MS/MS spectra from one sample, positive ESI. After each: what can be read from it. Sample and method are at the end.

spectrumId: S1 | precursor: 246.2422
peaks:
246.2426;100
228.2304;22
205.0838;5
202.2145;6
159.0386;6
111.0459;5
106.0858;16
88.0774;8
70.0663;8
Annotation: Tentative composition C14H32NO2+. A better scan would help confirm this. RT = 4.4 min

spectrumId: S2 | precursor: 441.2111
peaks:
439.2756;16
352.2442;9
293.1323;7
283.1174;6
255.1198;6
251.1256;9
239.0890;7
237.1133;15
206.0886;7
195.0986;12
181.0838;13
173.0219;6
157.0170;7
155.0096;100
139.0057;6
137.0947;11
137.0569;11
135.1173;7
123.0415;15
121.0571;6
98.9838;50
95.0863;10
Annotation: Fragments with one fitting formula: 135.1173 C10H15+, 95.0863 C7H11+. RT = 6.1 min

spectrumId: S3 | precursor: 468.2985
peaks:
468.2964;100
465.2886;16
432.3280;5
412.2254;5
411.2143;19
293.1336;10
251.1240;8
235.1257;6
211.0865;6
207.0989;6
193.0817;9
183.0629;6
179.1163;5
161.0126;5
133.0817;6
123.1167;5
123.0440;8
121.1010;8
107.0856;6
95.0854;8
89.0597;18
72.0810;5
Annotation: Fragments with one fitting formula: 123.1167 C9H15+, 121.1010 C9H13+, 107.0856 C8H11+, 95.0854 C7H11+, 89.0597 C4H9O2+, 72.0810 C4H10N+. Often a marker: 89.0597 (polyethylene glycol unit); isomers are possible. RT = 6.6 min

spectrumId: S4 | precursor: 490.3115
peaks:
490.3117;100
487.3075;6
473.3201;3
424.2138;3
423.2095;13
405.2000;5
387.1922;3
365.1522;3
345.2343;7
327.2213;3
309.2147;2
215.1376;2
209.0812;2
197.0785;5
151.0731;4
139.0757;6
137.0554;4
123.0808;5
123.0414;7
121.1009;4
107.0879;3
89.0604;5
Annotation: Fragments with one fitting formula: 121.1009 C9H13+, 89.0604 C4H9O2+. Often a marker: 89.0604 (polyethylene glycol unit); isomers are possible. RT = 6.6 min

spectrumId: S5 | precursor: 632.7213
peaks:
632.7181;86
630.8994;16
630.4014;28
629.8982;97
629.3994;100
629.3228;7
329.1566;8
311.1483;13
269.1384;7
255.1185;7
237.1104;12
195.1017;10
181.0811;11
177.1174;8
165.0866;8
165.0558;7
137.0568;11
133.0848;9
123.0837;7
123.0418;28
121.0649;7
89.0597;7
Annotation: Fragments with one fitting formula: 89.0597 C4H9O2+. RT = 6.9 min

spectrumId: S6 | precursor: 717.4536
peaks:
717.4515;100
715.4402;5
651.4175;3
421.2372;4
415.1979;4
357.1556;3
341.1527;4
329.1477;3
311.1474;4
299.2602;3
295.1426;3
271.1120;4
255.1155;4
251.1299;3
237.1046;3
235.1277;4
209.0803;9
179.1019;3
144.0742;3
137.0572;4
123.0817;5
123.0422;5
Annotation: Fragments with one fitting formula: 123.0817 C8H11O+. RT = 7.0 min

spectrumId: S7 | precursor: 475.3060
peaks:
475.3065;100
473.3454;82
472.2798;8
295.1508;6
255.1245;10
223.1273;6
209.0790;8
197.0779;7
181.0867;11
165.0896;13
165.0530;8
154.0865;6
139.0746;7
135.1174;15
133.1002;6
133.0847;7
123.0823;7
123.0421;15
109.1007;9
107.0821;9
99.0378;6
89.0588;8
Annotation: Fragments with one fitting formula: 135.1174 C10H15+, 89.0588 C4H9O2+. RT = 7.1 min

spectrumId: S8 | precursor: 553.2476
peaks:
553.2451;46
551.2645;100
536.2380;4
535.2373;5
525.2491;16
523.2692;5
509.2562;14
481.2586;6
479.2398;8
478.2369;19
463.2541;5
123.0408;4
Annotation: Tentative composition C32H33N4O5+. A better scan would help confirm this. RT = 7.4 min

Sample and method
Organism or sample type: Ceratotherium simum simum
Mass spectrometer: maXis
Preparation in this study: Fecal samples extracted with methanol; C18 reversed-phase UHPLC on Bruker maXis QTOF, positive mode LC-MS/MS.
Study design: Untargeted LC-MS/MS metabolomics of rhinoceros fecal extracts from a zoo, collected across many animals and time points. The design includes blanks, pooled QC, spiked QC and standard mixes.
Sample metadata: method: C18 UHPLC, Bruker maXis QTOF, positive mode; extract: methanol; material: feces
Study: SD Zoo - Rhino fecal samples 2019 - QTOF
Keywords: rhino, transition, fecal metabolome
Repository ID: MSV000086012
